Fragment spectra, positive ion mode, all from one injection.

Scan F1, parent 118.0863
x: 118.086; h: 999; ion: precursor
x: 91.054; h: 910
x: 72.081; h: 647; ion: C4H10N+ (CH2O2 lost)
x: 58.065; h: 145; ion: C3H8N+ (C2H4O2 lost)
x: 100.076; h: 112; ion: C5H10NO+ (H2O lost)
x: 72.044; h: 99; ion: C3H6NO+ (C2H6O lost)
x: 59.073; h: 64
x: 95.049; h: 61
x: 55.055; h: 54; ion: C4H7+ (CH5NO2 lost)
x: 57.070; h: 46; ion: C4H9+ (CH3NO2 lost)
x: 76.076; h: 44; ion: C3H10NO+ (C2H2O lost)
x: 53.039; h: 43; ion: C4H5+ (CH7NO2 lost)
x: 100.112; h: 40
x: 76.039; h: 34
x: 71.049; h: 34
x: 87.044; h: 28
x: 100.039; h: 27
x: 95.016; h: 25
Call: Ion formula C5H12NO2+; adduct and structure open. RT = 2.7 min

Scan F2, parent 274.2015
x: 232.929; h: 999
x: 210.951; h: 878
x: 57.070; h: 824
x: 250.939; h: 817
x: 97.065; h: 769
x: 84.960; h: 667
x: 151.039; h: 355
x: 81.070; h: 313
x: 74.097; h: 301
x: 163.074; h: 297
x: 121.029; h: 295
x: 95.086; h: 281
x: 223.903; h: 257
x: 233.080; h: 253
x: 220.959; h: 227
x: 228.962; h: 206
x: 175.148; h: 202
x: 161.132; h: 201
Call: Ion formula probably C14H28NO4+. RT = 2.6 min

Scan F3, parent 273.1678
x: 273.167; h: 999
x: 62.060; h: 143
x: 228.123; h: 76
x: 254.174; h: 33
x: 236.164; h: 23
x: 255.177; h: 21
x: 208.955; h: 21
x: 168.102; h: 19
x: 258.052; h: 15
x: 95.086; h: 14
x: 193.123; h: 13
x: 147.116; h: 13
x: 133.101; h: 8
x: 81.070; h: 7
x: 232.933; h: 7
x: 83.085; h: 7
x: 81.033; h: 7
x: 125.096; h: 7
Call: Ion formula C12H26NaO5+; adduct and structure open. This ion alone may not settle the call. RT = 3.1 min

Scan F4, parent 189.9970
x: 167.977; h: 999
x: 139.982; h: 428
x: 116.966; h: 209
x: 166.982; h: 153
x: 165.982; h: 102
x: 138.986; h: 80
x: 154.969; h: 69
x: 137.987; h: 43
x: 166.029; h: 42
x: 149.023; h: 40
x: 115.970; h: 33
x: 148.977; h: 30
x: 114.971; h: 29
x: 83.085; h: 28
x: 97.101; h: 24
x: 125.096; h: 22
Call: Likely inorganic or metal-containing ion. RT = 3.3 min

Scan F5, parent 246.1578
x: 205.131; h: 999; ion: C10H18N2NaO+ (C2H3N lost)
x: 178.120; h: 161; ion: C9H17NNaO+ (C3H4N2 lost)
x: 176.972; h: 136
x: 214.143; h: 124
x: 124.087; h: 89; ion: C6H10N3+ (C6H11NaO lost)
x: 95.086; h: 69; ion: C7H11+ (C5H10N3NaO lost)
x: 206.134; h: 63
x: 109.101; h: 61; ion: C8H13+ (C4H8N3NaO lost)
x: 204.967; h: 60
x: 62.060; h: 59; ion: C2H8NO+ (C10H13N2Na lost)
x: 57.070; h: 58; ion: C4H9+ (C8H12N3NaO lost)
x: 204.928; h: 58
x: 194.983; h: 56
x: 69.070; h: 51; ion: C5H9+ (C7H12N3NaO lost)
x: 196.132; h: 48
x: 83.086; h: 28
x: 81.070; h: 28
x: 135.117; h: 28
Call: Ion formula probably C12H21N3NaO+. This ion alone may not settle the call. RT = 3.6 min

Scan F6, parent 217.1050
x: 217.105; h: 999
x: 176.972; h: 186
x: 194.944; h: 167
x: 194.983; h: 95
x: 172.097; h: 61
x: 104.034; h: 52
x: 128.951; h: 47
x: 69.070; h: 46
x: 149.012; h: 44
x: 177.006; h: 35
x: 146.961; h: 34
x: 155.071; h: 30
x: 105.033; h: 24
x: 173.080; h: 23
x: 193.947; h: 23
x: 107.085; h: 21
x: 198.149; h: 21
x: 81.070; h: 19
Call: Small ions: 172.097 C8H14NO3+, 107.085 C8H11+, 81.070 C6H9+. RT = 3.1 min

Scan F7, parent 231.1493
x: 84.081; h: 999; ion: C5H10N+ (C9H9NO lost)
x: 231.149; h: 124; ion: precursor
x: 208.955; h: 103
x: 226.964; h: 39
x: 174.128; h: 32
x: 57.070; h: 30
x: 83.086; h: 27
x: 69.070; h: 26
x: 85.084; h: 23
x: 81.070; h: 23
x: 111.081; h: 21
Call: Ion C14H19N2O+, likely [M+H]+ of C14H18N2O; structure open. RT = 3.1 min.
Possible structures for C14H18N2O [M+H]+ (probability): 4-HO-MPMI, CN1CCCC1Cc1c[nH]c2cccc(O)c12, p=0.24 | not listed, p=0.76

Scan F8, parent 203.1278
x: 139.982; h: 999
x: 125.096; h: 973; ion: C8H13O+ (C2H6O3 lost)
x: 97.101; h: 699; ion: C7H13+ (C3H6O4 lost)
x: 161.096; h: 449
x: 203.127; h: 395; ion: precursor
x: 102.091; h: 384
x: 83.086; h: 304; ion: C6H11+ (C4H8O4 lost)
x: 107.086; h: 254; ion: C8H11+ (C2H8O4 lost)
x: 60.045; h: 229
x: 55.055; h: 215; ion: C4H7+ (C6H12O4 lost)
x: 69.034; h: 207; ion: C4H5O+ (C6H14O3 lost)
x: 162.007; h: 205
x: 187.096; h: 195; ion: C9H15O4+ (CH4 lost)
x: 84.960; h: 172
x: 62.060; h: 171
x: 135.080; h: 166; ion: C9H11O+ (CH8O3 lost)
x: 81.070; h: 156; ion: C6H9+ (C4H10O4 lost)
x: 123.080; h: 153; ion: C8H11O+ (C2H8O3 lost)
Call: Ion C10H19O4+, likely [M+H]+ of C10H18O4; structure open. RT = 2.9 min.
Possible structures for C10H18O4 [M+H]+ (probability): COC(=O)CCCCCCCC(=O)O, p=0.26 | Sebacic acid, O=C(O)CCCCCCCCC(=O)O, p=0.12 | not listed, p=0.62

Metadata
Instrument: Q Exactive
Run details: material: altertoxin II; run type: standard; extract: ethyl acetate; method: C18 reverse phase, positive ESI, Q Exactive
Study: Chemical and Genetic Fungal Diversity
Tags: LCMS, ALTERNARIA
